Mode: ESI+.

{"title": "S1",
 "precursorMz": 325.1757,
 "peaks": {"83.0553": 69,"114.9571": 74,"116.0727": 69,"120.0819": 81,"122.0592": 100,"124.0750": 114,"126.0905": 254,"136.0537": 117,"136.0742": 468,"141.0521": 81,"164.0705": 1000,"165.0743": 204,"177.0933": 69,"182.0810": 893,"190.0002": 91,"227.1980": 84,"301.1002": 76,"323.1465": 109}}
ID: Likely formula C16H24N2O5 ([M+H]+, ion C16H25N2O5+). Estimated probability 0.81. Observed at 1.1 min.
Peak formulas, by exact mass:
- m/z 122.0592 C7H8NO+
- m/z 124.0750 C7H10NO+
- m/z 126.0905 C7H12NO+
- m/z 164.0705 C9H10NO2+
- m/z 182.0810 C9H12NO3+

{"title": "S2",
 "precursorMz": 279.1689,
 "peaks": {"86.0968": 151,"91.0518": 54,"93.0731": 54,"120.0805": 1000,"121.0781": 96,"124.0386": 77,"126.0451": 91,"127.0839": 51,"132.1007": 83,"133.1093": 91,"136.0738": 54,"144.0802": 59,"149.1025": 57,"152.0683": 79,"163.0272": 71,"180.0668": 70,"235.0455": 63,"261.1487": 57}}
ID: [M+H]+ of C15H22N2O3; a weak lead is Phenylalanylisoleucine, CCC(C)C(NC(=O)C(N)Cc1ccccc1)C(=O)O or something close to it. This scan alone may not settle the call. Estimated probability 0.51. Observed at 0.8 min.
Peak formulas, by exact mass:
- m/z 86.0968 C5H12N+
- m/z 120.0805 C8H10N+
- m/z 124.0386 C6H6NO2+
- m/z 144.0802 C10H10N+

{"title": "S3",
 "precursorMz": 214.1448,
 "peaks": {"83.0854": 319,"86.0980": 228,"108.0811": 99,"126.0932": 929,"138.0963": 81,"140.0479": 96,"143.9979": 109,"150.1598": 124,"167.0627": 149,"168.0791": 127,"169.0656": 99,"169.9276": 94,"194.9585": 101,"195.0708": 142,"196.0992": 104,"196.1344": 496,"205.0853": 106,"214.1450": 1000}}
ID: Mass differences fit H2O to 196.1344. By mass alone: 108.0811 C7H10N+, 83.0854 C6H11+. Observed at 0.7 min.

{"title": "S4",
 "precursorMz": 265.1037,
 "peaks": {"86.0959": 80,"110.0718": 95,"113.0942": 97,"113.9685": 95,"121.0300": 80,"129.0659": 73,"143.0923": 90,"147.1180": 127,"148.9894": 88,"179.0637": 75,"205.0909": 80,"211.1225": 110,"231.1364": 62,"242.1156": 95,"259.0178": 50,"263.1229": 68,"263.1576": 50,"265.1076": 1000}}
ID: By mass alone: 143.0923 C5H11N4O+, 129.0659 C5H9N2O2+, 86.0959 C5H12N+. Possible markers: 86.0959 (leucine or isoleucine immonium). Observed at 1.0 min.

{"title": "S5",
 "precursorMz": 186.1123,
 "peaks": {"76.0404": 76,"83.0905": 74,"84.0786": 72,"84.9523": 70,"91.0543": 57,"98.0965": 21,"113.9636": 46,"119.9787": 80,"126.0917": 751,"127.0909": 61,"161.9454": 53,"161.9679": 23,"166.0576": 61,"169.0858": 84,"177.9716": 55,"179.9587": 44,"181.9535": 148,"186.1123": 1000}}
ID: Likely formula C9H15NO3 ([M+H]+, ion C9H16NO3+). Estimated probability 0.84. Observed at 0.6 min.
Peak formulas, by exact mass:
- m/z 91.0543 C7H7+ loss of C2H9NO3
- m/z 126.0917 C7H12NO+ loss of C2H4O2
- m/z 169.0858 C9H13O3+ loss of NH3
- m/z 186.1123 precursor

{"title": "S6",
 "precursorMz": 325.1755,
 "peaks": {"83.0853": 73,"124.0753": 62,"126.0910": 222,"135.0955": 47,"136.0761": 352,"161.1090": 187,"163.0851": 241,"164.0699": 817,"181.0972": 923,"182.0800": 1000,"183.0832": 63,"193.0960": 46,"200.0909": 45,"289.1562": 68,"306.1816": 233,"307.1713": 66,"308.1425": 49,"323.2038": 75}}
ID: Ion formula probably C16H25N2O5+. This spectrum alone may not be enough to confirm it. Estimated probability 0.70. Observed at 0.7 min.
Peak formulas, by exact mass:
- m/z 83.0853 C6H11+
- m/z 124.0753 C7H10NO+
- m/z 126.0910 C7H12NO+
- m/z 136.0761 C8H10NO+
- m/z 164.0699 C9H10NO2+
- m/z 181.0972 C9H13N2O2+
- m/z 182.0800 C9H12NO3+
- m/z 193.0960 C10H13N2O2+
- m/z 200.0909 C9H14NO4+

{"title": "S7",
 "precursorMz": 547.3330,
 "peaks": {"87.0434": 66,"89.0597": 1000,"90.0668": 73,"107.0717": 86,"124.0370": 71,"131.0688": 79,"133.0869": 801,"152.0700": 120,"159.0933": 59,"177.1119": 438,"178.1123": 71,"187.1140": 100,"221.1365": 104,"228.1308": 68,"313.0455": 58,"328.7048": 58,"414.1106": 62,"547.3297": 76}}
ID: [M+H]+ of C24H50O13, probably dodecaethylene glycol, OCCOCCOCCOCCOCCOCCOCCOCCOCCOCCOCCOCCO. Likely class: Organooxygen compounds. Estimated probability 0.82. Observed at 0.9 min.
Peak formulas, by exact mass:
- m/z 87.0434 C4H7O2+
- m/z 89.0597 C4H9O2+ from *CCOCCO
- m/z 177.1119 C8H17O4+ from *CCOCCOCCOCCO
- m/z 547.3297 precursor
Candidates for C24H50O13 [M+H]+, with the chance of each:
- dodecaethylene glycol, OCCOCCOCCOCCOCCOCCOCCOCCOCCOCCOCCOCCO: 0.82
- OCCOCCOCCOCCOCCOCCCCOCCOCCOCCOCCOCCOO: 0.05
- none of these: 0.13

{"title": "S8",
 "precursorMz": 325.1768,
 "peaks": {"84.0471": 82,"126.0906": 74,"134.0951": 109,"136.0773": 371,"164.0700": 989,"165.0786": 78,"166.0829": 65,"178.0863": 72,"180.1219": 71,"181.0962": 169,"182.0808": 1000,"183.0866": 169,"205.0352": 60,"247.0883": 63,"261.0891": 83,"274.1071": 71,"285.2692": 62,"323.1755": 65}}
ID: Ion formula probably C16H25N2O5+. This scan alone may not settle the call. Estimated probability 0.79. Observed at 1.2 min.
Peak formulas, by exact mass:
- m/z 126.0906 C7H12NO+
- m/z 164.0700 C9H10NO2+
- m/z 178.0863 C10H12NO2+
- m/z 180.1219 C7H18NO4+
- m/z 181.0962 C9H13N2O2+
- m/z 182.0808 C9H12NO3+

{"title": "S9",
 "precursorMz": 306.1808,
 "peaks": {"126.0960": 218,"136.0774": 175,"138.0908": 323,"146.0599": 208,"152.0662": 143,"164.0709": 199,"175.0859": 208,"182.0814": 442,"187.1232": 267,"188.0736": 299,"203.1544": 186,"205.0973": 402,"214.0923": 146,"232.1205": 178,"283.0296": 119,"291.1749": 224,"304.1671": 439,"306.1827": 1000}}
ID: Unknown. Observed at 1.3 min.

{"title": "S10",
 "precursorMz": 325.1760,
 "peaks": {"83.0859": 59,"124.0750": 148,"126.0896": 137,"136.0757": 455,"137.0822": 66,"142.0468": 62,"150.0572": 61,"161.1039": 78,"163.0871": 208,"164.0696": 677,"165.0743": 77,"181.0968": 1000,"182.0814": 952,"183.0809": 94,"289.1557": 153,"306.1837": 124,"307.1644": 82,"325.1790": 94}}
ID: Ion formula probably C16H25N2O5+. Estimated probability 0.65. Observed at 0.7 min.
Peak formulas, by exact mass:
- m/z 83.0859 C6H11+
- m/z 124.0750 C7H10NO+
- m/z 136.0757 C8H10NO+
- m/z 163.0871 C9H11N2O+
- m/z 164.0696 C9H10NO2+
- m/z 181.0968 C9H13N2O2+
- m/z 182.0814 C9H12NO3+
- m/z 183.0809 C13H11O+
- m/z 307.1644 C16H23N2O4+ loss of H2O
- m/z 325.1790 precursor

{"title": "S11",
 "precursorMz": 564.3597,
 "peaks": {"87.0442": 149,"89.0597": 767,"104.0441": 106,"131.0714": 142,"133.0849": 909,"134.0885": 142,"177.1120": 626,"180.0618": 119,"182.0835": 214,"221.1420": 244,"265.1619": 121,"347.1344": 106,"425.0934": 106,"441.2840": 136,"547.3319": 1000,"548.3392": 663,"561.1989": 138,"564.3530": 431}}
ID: [M+NH4]+ of C24H50O13, probably dodecaethylene glycol, OCCOCCOCCOCCOCCOCCOCCOCCOCCOCCOCCOCCO. Likely class: Organooxygen compounds. Estimated probability 0.82. Observed at 0.9 min.
Peak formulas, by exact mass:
- m/z 87.0442 C4H7O2+
- m/z 89.0597 C4H9O2+ from *CCOCCO
- m/z 133.0849 C6H13O3+ from *CCOCCOCCO
- m/z 177.1120 C8H17O4+ from *CCOCCOCCOCCO
- m/z 547.3319 C24H51O13+ loss of NH3
- m/z 564.3530 precursor
Candidates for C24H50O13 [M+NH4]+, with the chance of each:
- dodecaethylene glycol, OCCOCCOCCOCCOCCOCCOCCOCCOCCOCCOCCOCCO: 0.82
- none of these: 0.18

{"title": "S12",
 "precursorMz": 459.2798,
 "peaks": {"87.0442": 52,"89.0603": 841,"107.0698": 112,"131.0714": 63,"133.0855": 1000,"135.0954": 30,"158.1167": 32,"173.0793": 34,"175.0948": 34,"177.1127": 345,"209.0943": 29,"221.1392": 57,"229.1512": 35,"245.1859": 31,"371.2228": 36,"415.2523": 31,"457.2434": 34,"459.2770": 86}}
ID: [M+H]+ of C20H42O11, probably decaethylene glycol, OCCOCCOCCOCCOCCOCCOCCOCCOCCOCCO. Likely class: Organooxygen compounds. Estimated probability 0.87. Observed at 0.6 min.
Peak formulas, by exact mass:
- m/z 87.0442 C4H7O2+
- m/z 89.0603 C4H9O2+ from *CCOCCO
- m/z 107.0698 C4H11O3+ from *OCCOCCO
- m/z 133.0855 C6H13O3+ from *CCOCCOCCO
- m/z 177.1127 C8H17O4+ from *CCOCCOCCOCCO
- m/z 459.2770 precursor
Candidates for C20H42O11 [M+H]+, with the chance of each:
- decaethylene glycol, OCCOCCOCCOCCOCCOCCOCCOCCOCCOCCO: 0.87
- none of these: 0.13

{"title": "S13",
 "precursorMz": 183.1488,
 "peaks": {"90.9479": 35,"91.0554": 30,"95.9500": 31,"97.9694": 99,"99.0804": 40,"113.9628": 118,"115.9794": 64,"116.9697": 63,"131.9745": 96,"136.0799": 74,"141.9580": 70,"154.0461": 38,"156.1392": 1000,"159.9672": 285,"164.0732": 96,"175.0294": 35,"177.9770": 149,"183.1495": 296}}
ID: The ion is C10H19N2O+. This scan alone may not settle the call. Observed at 1.1 min.

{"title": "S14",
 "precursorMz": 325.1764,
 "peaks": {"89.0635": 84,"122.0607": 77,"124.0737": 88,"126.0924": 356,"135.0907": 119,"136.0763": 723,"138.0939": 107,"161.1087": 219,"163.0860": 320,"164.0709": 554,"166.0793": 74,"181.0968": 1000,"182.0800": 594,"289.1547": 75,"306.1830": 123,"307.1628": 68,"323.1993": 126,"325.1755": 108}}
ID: Ion formula probably C16H25N2O5+. This spectrum alone may not be enough to confirm it. Estimated probability 0.53. Observed at 0.7 min.
Peak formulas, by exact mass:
- m/z 122.0607 C7H8NO+
- m/z 135.0907 C8H11N2+
- m/z 136.0763 C8H10NO+
- m/z 163.0860 C9H11N2O+
- m/z 164.0709 C9H10NO2+
- m/z 181.0968 C9H13N2O2+
- m/z 182.0800 C9H12NO3+
- m/z 289.1547 C16H21N2O3+ loss of 2 H2O

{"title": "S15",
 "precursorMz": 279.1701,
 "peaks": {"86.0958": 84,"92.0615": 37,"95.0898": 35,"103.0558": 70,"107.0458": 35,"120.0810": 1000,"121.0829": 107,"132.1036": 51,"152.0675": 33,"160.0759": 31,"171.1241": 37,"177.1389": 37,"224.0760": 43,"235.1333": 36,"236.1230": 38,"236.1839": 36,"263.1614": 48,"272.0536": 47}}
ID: Likely formula C15H22N2O3 ([M+H]+, ion C15H23N2O3+). Likely class: Carboxylic acids and derivatives. This scan alone may not settle the call. Estimated probability 0.81. Observed at 0.9 min.
Peak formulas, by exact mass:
- m/z 86.0958 C5H12N+
- m/z 120.0810 C8H10N+

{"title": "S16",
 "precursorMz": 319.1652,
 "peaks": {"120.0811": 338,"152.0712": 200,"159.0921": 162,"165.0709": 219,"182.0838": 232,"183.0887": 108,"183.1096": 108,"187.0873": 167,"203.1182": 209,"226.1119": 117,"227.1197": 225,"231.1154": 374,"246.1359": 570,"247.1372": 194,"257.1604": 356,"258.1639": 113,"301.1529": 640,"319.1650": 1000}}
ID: Ion formula probably C17H23N2O4+. Observed at 1.2 min.

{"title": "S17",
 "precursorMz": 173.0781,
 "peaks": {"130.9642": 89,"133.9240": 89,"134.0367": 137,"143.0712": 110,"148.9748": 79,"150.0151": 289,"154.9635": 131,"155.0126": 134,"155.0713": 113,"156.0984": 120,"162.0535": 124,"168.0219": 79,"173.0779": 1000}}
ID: Ion formula probably C6H14NaO4+. Another ion of the same compound would help confirm this. Observed at 1.2 min.

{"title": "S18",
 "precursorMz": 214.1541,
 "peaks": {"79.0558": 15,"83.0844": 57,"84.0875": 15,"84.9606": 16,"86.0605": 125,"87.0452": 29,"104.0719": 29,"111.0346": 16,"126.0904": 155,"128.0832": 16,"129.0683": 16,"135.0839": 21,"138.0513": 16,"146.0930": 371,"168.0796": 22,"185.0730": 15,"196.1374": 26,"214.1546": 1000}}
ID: Ion formula probably C10H20N3O2+. This spectrum alone may not be enough to confirm it. Estimated probability 0.74. Observed at 0.5 min.
Peak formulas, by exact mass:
- m/z 83.0844 C6H11+
- m/z 86.0605 C4H8NO+
- m/z 126.0904 C7H12NO+ loss of C3H8N2O
- m/z 146.0930 C5H12N3O2+ loss of C5H8
- m/z 214.1546 precursor
Candidates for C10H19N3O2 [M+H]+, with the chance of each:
- CC(C)=CCNC(N)=NCCCC(=O)O: 0.13
- N-(3-carboxypropyl)-N-(3-methyl-2-butenyl) guanidine, CC(C)=CCN(CCCC(=O)O)C(=N)N: 0.06
- CC(C)=CCOC(=O)CCCN=C(N)N (in silico): 0.04
- none of these: 0.77

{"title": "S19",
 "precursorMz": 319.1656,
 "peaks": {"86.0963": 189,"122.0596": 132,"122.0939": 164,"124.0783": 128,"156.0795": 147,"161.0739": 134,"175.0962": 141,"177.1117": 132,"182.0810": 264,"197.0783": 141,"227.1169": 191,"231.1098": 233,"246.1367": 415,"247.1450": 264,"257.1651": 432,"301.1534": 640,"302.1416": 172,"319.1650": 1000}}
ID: Formula candidates: C17H23N2O4+ (score 0.84, explains 55%). The first would be C17H22N2O4 as [M+H]+. Under C17H23N2O4+: fragment formulas: 301.1534 C17H21N2O3+, 257.1651 C16H21N2O+, 227.1169 C14H15N2O+, 182.0810 C9H12NO3+, 175.0962 C8H15O4+, 122.0596 C7H8NO+, 86.0963 C5H12N+. Observed at 1.3 min.

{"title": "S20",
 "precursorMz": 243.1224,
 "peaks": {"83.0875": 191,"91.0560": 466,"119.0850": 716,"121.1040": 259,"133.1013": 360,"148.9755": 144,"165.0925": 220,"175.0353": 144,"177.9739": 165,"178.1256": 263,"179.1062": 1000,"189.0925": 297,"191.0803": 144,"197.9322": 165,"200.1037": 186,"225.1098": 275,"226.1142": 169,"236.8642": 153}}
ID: Likely formula C12H18O5 ([M+H]+, ion C12H19O5+). Observed at 0.9 min.

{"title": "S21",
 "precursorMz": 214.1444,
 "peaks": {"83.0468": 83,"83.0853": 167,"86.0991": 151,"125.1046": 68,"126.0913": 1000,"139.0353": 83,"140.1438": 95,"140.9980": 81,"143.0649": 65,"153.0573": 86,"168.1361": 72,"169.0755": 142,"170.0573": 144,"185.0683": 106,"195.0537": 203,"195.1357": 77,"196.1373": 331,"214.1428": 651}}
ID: Ion formula probably C11H20NO3+. This scan alone may not settle the call. Estimated probability 0.89. Observed at 0.7 min.
Peak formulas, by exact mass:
- m/z 83.0853 C6H11+
- m/z 126.0913 C7H12NO+ loss of C4H8O2
- m/z 140.1438 C9H18N+ loss of C2H2O3
- m/z 214.1428 precursor

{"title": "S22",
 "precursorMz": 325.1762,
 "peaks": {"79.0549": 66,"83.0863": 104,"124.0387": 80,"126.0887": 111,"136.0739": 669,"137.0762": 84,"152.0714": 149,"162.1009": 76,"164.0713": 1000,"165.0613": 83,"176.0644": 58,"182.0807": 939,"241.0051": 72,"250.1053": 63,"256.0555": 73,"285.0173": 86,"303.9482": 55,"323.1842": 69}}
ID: Ion formula probably C16H25N2O5+. This scan alone may not settle the call. Estimated probability 0.81. Observed at 1.2 min.
Peak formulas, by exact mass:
- m/z 79.0549 C6H7+
- m/z 83.0863 C6H11+
- m/z 124.0387 C6H6NO2+
- m/z 164.0713 C9H10NO2+
- m/z 182.0807 C9H12NO3+

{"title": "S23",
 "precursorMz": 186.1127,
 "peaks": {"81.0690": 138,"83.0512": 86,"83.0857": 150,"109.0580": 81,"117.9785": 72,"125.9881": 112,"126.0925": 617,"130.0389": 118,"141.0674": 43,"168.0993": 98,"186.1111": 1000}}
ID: Ion formula probably C9H16NO3+. Observed at 0.8 min.

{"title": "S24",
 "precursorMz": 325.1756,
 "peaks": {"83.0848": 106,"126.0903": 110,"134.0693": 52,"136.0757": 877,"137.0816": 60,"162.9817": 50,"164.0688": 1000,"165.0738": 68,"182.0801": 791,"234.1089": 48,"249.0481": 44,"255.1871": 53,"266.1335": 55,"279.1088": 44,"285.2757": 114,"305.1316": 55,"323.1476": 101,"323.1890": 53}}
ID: Ion formula probably C16H25N2O5+. This scan alone may not settle the call. Estimated probability 0.81. Observed at 1.2 min.
Peak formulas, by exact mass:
- m/z 83.0848 C6H11+
- m/z 126.0903 C7H12NO+
- m/z 136.0757 C8H10NO+
- m/z 182.0801 C9H12NO3+

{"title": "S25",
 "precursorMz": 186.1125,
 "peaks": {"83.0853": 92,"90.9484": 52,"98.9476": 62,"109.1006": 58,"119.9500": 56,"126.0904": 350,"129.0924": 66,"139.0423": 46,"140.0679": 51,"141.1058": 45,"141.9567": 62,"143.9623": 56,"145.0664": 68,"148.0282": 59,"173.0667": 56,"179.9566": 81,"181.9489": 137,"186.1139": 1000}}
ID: Mass differences fit C2H4O2 to 126.0904. By mass alone: 109.1006 C8H13+, 83.0853 C6H11+. Observed at 0.7 min.

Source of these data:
Species: Homo sapiens
Instrument: maXis
This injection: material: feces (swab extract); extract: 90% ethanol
Project: AMG 500 09202016
Tags: Fecal, American Gut, Vegetarian, Carnivore
Repository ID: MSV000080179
